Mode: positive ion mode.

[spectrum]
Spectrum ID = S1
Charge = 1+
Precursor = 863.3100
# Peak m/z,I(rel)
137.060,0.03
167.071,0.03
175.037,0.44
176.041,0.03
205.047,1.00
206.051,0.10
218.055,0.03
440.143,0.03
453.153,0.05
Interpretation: Ion formula probably C43H52NaO17+. Confidence 0.66. RT = 212 s.
Assigned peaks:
205.047: C9H10NaO4+
175.037: C8H8NaO3+
Candidates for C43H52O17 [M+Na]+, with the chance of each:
COc1cc(C(O)C(CO)Oc2c(OC)cc(C(O)C(CO)Oc3c(OC)cc(C4OCC5C(c6cc(OC)c(O)c(OC)c6)OCC45)cc3OC)cc2OC)ccc1O: 0.30
5'-Methoxyhedyotisol A, COc1cc(C(O)C(CO)Oc2c(OC)cc(C3OCC4C(c5cc(OC)c(OC(CO)C(O)c6cc(OC)c(O)c(OC)c6)c(OC)c5)OCC34)cc2OC)ccc1O: 0.23
COc1ccc(C(O)C(CO)Oc2c(OC)cc(C3OCC4C(c5cc(OC)c(OC(CO)C(O)c6cc(OC)c(O)c(OC)c6)c(OC)c5)OCC34)cc2OC)cc1O: 0.04
none of these: 0.43

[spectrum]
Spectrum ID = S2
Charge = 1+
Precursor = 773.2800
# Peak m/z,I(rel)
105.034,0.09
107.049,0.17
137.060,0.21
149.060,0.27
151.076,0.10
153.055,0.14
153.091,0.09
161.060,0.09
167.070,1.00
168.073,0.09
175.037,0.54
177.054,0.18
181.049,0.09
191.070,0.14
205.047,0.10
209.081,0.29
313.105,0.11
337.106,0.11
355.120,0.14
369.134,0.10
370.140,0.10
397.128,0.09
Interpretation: Ion formula probably C42H45O14+. Confidence 0.81. RT = 217 s.
Assigned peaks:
397.128: C22H21O7+
369.134: C21H21O6+
355.120: C20H19O6+
337.106: C20H17O5+
313.105: C18H17O5+
209.081: C11H13O4+
191.070: C11H11O3+
181.049: C9H9O4+
177.054: C10H9O3+
167.070: C9H11O3+
161.060: C10H9O2+
153.091: C9H13O2+
153.055: C8H9O3+
151.076: C9H11O2+
149.060: C9H9O2+
137.060: C8H9O2+
107.049: C7H7O+
105.034: C7H5O+

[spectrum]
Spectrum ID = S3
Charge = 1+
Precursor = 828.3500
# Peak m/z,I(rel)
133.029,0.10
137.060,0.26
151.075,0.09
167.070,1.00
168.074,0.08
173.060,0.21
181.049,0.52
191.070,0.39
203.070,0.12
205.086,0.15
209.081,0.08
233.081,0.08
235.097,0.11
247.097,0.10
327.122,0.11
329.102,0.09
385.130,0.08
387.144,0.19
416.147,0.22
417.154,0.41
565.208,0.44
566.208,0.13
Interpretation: [M+NH4]+ of C42H50O16; a weak lead is COc1cc(C(O)C(CO)Oc2c(OC)cc(C3OCC4C(c5cc(OC)c(OC(CO)C(O)c6ccc(O)c(OC)c6)c(OC)c5)OCC34)cc2OC)ccc1O or something close to it. Confidence 0.52. RT = 215 s.
Assigned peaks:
565.208: C31H33O10+
417.154: C22H25O8+
387.144: C21H23O7+
385.130: C21H21O7+
329.102: C18H17O6+
327.122: C19H19O5+
247.097: C14H15O4+
235.097: C13H15O4+
233.081: C13H13O4+
209.081: C11H13O4+
205.086: C12H13O3+
203.070: C12H11O3+
191.070: C11H11O3+
181.049: C9H9O4+
173.060: C11H9O2+
167.070: C9H11O3+
151.075: C9H11O2+
137.060: C8H9O2+
133.029: C8H5O2+
Candidates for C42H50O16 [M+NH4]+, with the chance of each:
COc1cc(C(O)C(CO)Oc2ccc(C(O)C(CO)Oc3c(OC)cc(C4OCC5C(c6cc(OC)c(O)c(OC)c6)OCC45)cc3OC)cc2OC)ccc1O: 0.20
COc1cc(C(O)C(CO)Oc2c(OC)cc(C3OCC4C(c5cc(OC)c(OC(CO)C(O)c6ccc(O)c(OC)c6)c(OC)c5)OCC34)cc2OC)ccc1O: 0.07
Phyllostadimer A, COc1cc(C(O)C2COC(c3cc(OC)c(O)c(OC)c3)C(C3COC(C(O)c4ccc(O)c(OC)c4)COC3c3cc(OC)c(O)c(OC)c3)CO2)ccc1O: 0.03
none of these: 0.70

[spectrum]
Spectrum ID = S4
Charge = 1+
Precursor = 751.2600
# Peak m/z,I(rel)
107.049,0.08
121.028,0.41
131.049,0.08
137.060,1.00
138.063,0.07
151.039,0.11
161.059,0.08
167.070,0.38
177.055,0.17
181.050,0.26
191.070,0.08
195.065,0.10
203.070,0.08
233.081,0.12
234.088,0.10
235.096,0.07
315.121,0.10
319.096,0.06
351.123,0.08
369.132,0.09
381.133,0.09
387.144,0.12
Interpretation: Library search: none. Tentative formulas, best first: C39H43O15+ (score 0.16, explains 100%); C32H47O20+ (score 0.10, explains 100%). RT = 217 s

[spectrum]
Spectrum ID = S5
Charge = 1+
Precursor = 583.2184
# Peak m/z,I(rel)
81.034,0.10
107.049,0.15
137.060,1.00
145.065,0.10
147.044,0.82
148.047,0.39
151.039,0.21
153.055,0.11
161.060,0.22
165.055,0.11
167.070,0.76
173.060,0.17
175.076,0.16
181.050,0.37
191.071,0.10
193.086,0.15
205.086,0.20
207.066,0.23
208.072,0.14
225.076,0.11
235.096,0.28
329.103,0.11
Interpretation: Likely formula C31H34O11 ([M+H]+, ion C31H35O11+). Confidence 0.85. RT = 214 s.
Assigned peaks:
329.103: C18H17O6+
235.096: C13H15O4+
225.076: C11H13O5+
208.072: C11H12O4+•
207.066: C11H11O4+
205.086: C12H13O3+
193.086: C11H13O3+
191.071: C11H11O3+
181.050: C9H9O4+
175.076: C11H11O2+
173.060: C11H9O2+
167.070: C9H11O3+
165.055: C9H9O3+
161.060: C10H9O2+
153.055: C8H9O3+
151.039: C8H7O3+
147.044: C9H7O2+
145.065: C10H9O+
137.060: C8H9O2+
107.049: C7H7O+
81.034: C5H5O+

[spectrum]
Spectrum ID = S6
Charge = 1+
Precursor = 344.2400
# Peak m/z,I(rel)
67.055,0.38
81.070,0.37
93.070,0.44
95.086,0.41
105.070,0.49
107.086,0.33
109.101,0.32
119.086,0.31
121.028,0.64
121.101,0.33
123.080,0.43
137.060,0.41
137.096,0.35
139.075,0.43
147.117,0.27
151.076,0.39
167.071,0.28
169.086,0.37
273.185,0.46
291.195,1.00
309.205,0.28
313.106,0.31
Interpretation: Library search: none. Formula: undetermined. Low-mass fragments fit 147.117 C11H15+, 121.101 C9H13+, 119.086 C9H11+, 109.101 C8H13+, 107.086 C8H11+, 105.070 C8H9+, 95.086 C7H11+, 93.070 C7H9+, 81.070 C6H9+, 67.055 C5H7+. RT = 214 s

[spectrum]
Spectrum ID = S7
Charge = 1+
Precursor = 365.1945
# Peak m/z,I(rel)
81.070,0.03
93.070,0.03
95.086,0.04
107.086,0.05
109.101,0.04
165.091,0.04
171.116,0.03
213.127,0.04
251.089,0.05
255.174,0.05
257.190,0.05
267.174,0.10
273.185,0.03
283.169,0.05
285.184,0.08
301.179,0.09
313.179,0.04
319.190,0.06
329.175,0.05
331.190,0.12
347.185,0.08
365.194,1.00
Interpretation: Ion formula probably C20H29O6+. This scan alone may not settle the call. Confidence 0.70. RT = 204 s.
Assigned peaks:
365.194: C20H29O6+ precursor
347.185: C20H27O5+ (H2O lost)
329.175: C20H25O4+ (2 H2O lost)
319.190: C19H27O4+ (CH2O2 lost)
301.179: C19H25O3+ (CH2O2 + H2O lost)
285.184: C19H25O2+ (CH4O4 lost)
283.169: C19H23O2+ (CH6O4 lost)
273.185: C18H25O2+ (C2H4O4 lost)
267.174: C19H23O+ (CH6O5 lost)
257.190: C18H25O+
255.174: C18H23O+
213.127: C15H17O+
171.116: C13H15+
165.091: C10H13O2+
109.101: C8H13+
107.086: C8H11+
95.086: C7H11+
93.070: C7H9+
81.070: C6H9+

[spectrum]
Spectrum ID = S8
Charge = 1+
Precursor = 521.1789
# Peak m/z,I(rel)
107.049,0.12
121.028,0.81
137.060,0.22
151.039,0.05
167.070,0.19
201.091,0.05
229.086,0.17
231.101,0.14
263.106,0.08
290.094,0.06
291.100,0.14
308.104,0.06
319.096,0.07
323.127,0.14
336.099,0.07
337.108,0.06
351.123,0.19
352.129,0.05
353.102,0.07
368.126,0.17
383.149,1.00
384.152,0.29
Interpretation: Likely formula C29H28O9 ([M+H]+, ion C29H29O9+). Confidence 0.71. RT = 209 s.
Assigned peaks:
383.149: C22H23O6+
368.126: C21H20O6+•
353.102: C20H17O6+
351.123: C21H19O5+
337.108: C20H17O5+
323.127: C20H19O4+
319.096: C20H15O4+
291.100: C19H15O3+
263.106: C18H15O2+
231.101: C14H15O3+
229.086: C14H13O3+
201.091: C13H13O2+
167.070: C9H11O3+
151.039: C8H7O3+
137.060: C8H9O2+
121.028: C7H5O2+
107.049: C7H7O+

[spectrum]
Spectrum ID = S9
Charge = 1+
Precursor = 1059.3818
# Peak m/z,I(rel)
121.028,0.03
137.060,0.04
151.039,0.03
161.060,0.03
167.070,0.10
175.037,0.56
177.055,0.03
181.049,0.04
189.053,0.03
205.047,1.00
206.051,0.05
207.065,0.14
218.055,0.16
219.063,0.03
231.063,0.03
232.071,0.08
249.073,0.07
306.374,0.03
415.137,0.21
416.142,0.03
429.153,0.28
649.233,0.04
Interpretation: Ion formula probably C53H64NaO21+. Confidence 0.58. RT = 219 s.
Assigned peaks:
249.073: C11H14NaO5+
218.055: C10H11NaO4+•
207.065: C11H11O4+
205.047: C9H10NaO4+
175.037: C8H8NaO3+
167.070: C9H11O3+

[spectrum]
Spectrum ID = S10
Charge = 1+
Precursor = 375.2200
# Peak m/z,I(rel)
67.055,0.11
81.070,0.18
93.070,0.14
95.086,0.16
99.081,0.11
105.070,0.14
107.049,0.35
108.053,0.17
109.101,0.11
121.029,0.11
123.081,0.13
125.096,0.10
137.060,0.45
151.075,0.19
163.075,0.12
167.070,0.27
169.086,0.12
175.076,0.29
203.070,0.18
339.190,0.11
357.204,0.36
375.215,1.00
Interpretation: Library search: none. Formula: undetermined. Low-mass fragments fit 109.101 C8H13+, 105.070 C8H9+, 95.086 C7H11+, 93.070 C7H9+, 81.070 C6H9+, 67.055 C5H7+. RT = 217 s

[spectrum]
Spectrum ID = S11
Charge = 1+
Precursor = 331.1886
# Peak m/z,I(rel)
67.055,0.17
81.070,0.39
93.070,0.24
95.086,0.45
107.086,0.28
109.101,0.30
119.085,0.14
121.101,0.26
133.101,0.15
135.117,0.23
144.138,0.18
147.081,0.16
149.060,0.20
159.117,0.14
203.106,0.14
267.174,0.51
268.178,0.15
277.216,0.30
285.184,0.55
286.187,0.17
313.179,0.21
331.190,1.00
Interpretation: Ion formula probably C18H28NaO4+. This ion alone may not settle the call. Confidence 0.85. RT = 211 s.
Assigned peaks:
331.190: C18H28NaO4+ precursor
313.179: C18H26NaO3+ (H2O lost)
285.184: C17H26NaO2+ (CH2O2 lost)
203.106: C13H15O2+
159.117: C12H15+
149.060: C9H9O2+
147.081: C10H11O+
135.117: C10H15+
133.101: C10H13+
121.101: C9H13+
119.085: C9H11+
109.101: C8H13+
107.086: C8H11+
95.086: C7H11+
93.070: C7H9+
81.070: C6H9+
67.055: C5H7+

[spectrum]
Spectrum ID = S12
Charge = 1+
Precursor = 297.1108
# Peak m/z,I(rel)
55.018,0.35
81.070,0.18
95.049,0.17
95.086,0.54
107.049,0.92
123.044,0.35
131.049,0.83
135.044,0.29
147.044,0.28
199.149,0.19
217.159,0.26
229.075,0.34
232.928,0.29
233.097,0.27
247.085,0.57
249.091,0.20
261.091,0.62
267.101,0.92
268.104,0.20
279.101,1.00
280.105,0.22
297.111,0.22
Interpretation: Ion formula probably C18H17O4+. Confidence 0.76. RT = 204 s.
Assigned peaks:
297.111: C18H17O4+ precursor
279.101: C18H15O3+ (H2O lost)
267.101: C17H15O3+ (CH2O lost)
261.091: C18H13O2+ (2 H2O lost)
249.091: C17H13O2+ (CH4O2 lost)
233.097: C17H13O+ (CH2O2 + H2O lost)
147.044: C9H7O2+
135.044: C8H7O2+
131.049: C9H7O+
123.044: C7H7O2+
107.049: C7H7O+
95.086: C7H11+
95.049: C6H7O+
81.070: C6H9+
55.018: C3H3O+

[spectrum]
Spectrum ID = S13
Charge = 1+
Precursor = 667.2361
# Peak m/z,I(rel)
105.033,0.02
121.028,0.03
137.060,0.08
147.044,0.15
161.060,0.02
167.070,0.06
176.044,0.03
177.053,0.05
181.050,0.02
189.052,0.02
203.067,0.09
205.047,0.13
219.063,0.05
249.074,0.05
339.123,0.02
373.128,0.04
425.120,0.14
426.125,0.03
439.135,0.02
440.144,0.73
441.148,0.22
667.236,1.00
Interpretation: [M+Na]+ of C33H40O13; a weak lead is COc1cc(C(O)C(CO)Oc2c(OC)cc(C3OCC4C(c5cc(OC)c(O)c(OC)c5)OCC34)cc2OC)cc(OC)c1O or something close to it. Likely class: Furanoid lignans. Confidence 0.52. RT = 204 s.
Assigned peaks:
667.236: C33H40NaO13+ precursor
425.120: C21H22NaO8+
249.074: C11H14NaO5+
219.063: C10H12NaO4+
205.047: C9H10NaO4+
203.067: C10H12NaO3+
177.053: C8H10NaO3+
167.070: C9H11O3+
147.044: C9H7O2+
137.060: C8H9O2+
Candidates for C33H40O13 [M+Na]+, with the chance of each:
COc1cc(C(O)C(CO)Oc2c(OC)cc(C3OCC4C(c5cc(OC)c(O)c(OC)c5)OCC34)cc2OC)cc(OC)c1O: 0.32
COc1cc(C2OCC3C(c4cc(OC)c(OC(CO)C(O)c5ccc(OC)c(O)c5OC)c(OC)c4)OCC23)cc(OC)c1O: 0.21
none of these: 0.47

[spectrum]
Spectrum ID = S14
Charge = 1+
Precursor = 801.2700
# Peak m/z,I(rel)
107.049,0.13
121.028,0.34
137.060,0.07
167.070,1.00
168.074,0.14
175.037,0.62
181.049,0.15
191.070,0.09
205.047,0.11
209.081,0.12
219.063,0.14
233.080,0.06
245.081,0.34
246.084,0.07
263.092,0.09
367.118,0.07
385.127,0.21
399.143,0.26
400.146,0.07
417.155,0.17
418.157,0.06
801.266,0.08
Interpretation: Tentatively COc1cc(C(O)C(CO)Oc2ccc(C(O)C(CO)Oc3c(OC)cc(C4Oc5c(OC)cc(C=CC=O)cc5C4CO)cc3OC)cc2OC)ccc1O (C41H46O15, [M+Na]+). This scan alone may not settle the call. Confidence 0.55. RT = 207 s.
Assigned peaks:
801.266: C41H46NaO15+ precursor
263.092: C14H15O5+
245.081: C14H13O4+
233.080: C13H13O4+
219.063: C10H12NaO4+
209.081: C11H13O4+
205.047: C9H10NaO4+
191.070: C11H11O3+
181.049: C9H9O4+
175.037: C8H8NaO3+
167.070: C9H11O3+
137.060: C8H9O2+
121.028: C7H5O2+
107.049: C7H7O+
Candidates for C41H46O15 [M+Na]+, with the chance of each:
COc1cc(C(O)C(CO)Oc2ccc(C(O)C(CO)Oc3c(OC)cc(C4Oc5c(OC)cc(C=CC=O)cc5C4CO)cc3OC)cc2OC)ccc1O: 0.55
none of these: 0.45

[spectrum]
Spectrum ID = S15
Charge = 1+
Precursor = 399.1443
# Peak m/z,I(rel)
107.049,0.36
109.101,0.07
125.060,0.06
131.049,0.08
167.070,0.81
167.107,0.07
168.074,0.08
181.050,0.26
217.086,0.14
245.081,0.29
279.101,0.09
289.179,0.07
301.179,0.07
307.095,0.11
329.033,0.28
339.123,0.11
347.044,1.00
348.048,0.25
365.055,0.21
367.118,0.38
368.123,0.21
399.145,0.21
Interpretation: Reads as calcium adduct ion (CaC16H27N2O7+). Confidence 0.52. RT = 210 s

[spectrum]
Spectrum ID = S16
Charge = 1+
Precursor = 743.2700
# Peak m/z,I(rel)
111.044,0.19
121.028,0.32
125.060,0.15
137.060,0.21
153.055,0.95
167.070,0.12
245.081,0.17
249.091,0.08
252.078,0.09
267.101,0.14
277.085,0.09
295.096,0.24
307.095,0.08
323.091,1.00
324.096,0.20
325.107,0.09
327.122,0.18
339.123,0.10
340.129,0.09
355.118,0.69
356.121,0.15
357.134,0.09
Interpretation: Ion formula probably C41H43O13+. This ion alone may not settle the call. Confidence 0.75. RT = 206 s.
Assigned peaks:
357.134: C20H21O6+
355.118: C20H19O6+
339.123: C20H19O5+
327.122: C19H19O5+
325.107: C19H17O5+
323.091: C19H15O5+
307.095: C19H15O4+
295.096: C18H15O4+
277.085: C18H13O3+
267.101: C17H15O3+
249.091: C17H13O2+
245.081: C14H13O4+
167.070: C9H11O3+
153.055: C8H9O3+
137.060: C8H9O2+
125.060: C7H9O2+
121.028: C7H5O2+
111.044: C6H7O2+

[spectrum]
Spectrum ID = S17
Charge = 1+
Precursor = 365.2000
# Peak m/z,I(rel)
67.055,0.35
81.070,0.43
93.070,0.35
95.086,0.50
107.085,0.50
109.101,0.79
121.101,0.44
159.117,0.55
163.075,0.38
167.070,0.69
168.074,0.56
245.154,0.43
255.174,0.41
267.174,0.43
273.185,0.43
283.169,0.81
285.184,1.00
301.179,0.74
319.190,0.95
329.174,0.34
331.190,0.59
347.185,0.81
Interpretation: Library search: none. Formula: undetermined. Low-mass fragments fit 159.117 C12H15+, 121.101 C9H13+, 109.101 C8H13+, 107.085 C8H11+, 95.086 C7H11+, 93.070 C7H9+, 81.070 C6H9+, 67.055 C5H7+. RT = 215 s

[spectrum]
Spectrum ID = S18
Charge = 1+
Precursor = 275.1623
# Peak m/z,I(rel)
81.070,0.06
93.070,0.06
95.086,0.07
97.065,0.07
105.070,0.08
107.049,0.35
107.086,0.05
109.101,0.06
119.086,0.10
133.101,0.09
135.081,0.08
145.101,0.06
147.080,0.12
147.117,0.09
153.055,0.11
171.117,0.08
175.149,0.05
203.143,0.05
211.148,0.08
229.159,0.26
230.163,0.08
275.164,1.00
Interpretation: Tentatively Podocarpic acid, CC1(C(=O)O)CCCC2(C)c3cc(O)ccc3CCC12 (C17H22O3, [M+H]+). Confidence 0.52. RT = 205 s.
Assigned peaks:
275.164: C17H23O3+ precursor
229.159: C16H21O+ (CH2O2 lost)
211.148: C16H19+ (CH2O2 + H2O lost)
203.143: C14H19O+ (C3H4O2 lost)
175.149: C13H19+
171.117: C13H15+
153.055: C8H9O3+
147.117: C11H15+
147.080: C10H11O+
145.101: C11H13+
135.081: C9H11O+
133.101: C10H13+
119.086: C9H11+
109.101: C8H13+
107.086: C8H11+
107.049: C7H7O+
105.070: C8H9+
97.065: C6H9O+
95.086: C7H11+
93.070: C7H9+
81.070: C6H9+
Candidates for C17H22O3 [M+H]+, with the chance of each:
Podocarpic acid, CC1(C(=O)O)CCCC2(C)c3cc(O)ccc3CCC12: 0.52
13-Hydroxy-8,11,13-podocarpatrien-18-oic acid, CC1(C(=O)O)CCCC2(C)c3ccc(O)cc3CCC12: 0.16
none of these: 0.32

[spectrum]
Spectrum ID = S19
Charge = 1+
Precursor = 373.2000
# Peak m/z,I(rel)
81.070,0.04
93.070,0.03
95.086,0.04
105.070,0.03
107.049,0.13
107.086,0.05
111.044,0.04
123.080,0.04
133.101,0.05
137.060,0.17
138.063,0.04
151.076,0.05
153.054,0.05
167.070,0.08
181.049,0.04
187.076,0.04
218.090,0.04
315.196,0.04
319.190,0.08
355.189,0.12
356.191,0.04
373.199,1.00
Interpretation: Ion formula probably C20H30NaO5+. This scan alone may not settle the call. Confidence 0.87. RT = 207 s.
Assigned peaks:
373.199: C20H30NaO5+ precursor
355.189: C20H28NaO4+ (H2O lost)
315.196: C20H27O3+ (H3NaO2 lost)
187.076: C12H11O2+
181.049: C9H9O4+
167.070: C9H11O3+
153.054: C8H9O3+
151.076: C9H11O2+
137.060: C8H9O2+
133.101: C10H13+
123.080: C8H11O+
111.044: C6H7O2+
107.086: C8H11+
107.049: C7H7O+
105.070: C8H9+
95.086: C7H11+
93.070: C7H9+
81.070: C6H9+

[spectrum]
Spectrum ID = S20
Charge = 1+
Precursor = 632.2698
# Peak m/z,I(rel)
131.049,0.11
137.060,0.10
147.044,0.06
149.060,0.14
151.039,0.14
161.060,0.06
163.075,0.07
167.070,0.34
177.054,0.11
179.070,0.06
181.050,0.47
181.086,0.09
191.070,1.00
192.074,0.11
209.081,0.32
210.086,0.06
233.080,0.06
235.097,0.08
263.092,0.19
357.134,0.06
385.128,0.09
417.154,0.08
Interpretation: [M+NH4]+ of C32H38O12; a weak lead is buddlenol C, COc1cc(C(O)C(CO)Oc2c(OC)cc(C3OCC4C(c5cc(OC)c(O)c(OC)c5)OCC34)cc2OC)ccc1O or something close to it. Likely class: Furanoid lignans. Confidence 0.52. RT = 207 s.
Assigned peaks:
417.154: C22H25O8+
385.128: C21H21O7+
357.134: C20H21O6+
263.092: C14H15O5+
235.097: C13H15O4+
233.080: C13H13O4+
209.081: C11H13O4+
191.070: C11H11O3+
181.086: C10H13O3+
181.050: C9H9O4+
179.070: C10H11O3+
177.054: C10H9O3+
167.070: C9H11O3+
163.075: C10H11O2+
161.060: C10H9O2+
151.039: C8H7O3+
149.060: C9H9O2+
147.044: C9H7O2+
137.060: C8H9O2+
131.049: C9H7O+

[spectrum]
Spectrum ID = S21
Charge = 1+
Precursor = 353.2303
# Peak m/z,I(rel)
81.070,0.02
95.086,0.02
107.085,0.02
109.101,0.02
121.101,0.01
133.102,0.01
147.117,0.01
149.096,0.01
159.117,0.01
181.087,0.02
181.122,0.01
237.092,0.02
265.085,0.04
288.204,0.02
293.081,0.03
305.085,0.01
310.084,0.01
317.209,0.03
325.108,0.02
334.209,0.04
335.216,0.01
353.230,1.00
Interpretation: Ion formula probably C20H33O5+. This ion alone may not settle the call. Confidence 0.73. RT = 219 s.
Assigned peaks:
353.230: C20H33O5+ precursor
317.209: C20H29O3+ (2 H2O lost)
181.122: C11H17O2+
181.087: C10H13O3+
159.117: C12H15+
149.096: C10H13O+
147.117: C11H15+
133.102: C10H13+
121.101: C9H13+
109.101: C8H13+
107.085: C8H11+
95.086: C7H11+
81.070: C6H9+

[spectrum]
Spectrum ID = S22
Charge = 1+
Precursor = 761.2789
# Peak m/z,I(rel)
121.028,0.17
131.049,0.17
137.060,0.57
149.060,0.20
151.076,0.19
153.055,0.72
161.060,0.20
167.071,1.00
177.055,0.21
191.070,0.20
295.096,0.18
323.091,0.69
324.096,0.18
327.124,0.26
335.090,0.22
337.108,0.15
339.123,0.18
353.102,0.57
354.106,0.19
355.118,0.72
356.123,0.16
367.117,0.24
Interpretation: Ion formula probably C41H45O14+. Confidence 0.78. RT = 208 s.
Assigned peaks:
367.117: C21H19O6+
355.118: C20H19O6+
353.102: C20H17O6+
339.123: C20H19O5+
337.108: C20H17O5+
335.090: C20H15O5+
327.124: C19H19O5+
323.091: C19H15O5+
295.096: C18H15O4+
191.070: C11H11O3+
177.055: C10H9O3+
167.071: C9H11O3+
161.060: C10H9O2+
153.055: C8H9O3+
151.076: C9H11O2+
149.060: C9H9O2+
137.060: C8H9O2+
131.049: C9H7O+
121.028: C7H5O2+

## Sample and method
Mass spectrometer: Q Exactive
Material: bedding
Run type: medium control
Study: ONR RatStudy
Tags: Sleep Deprivation
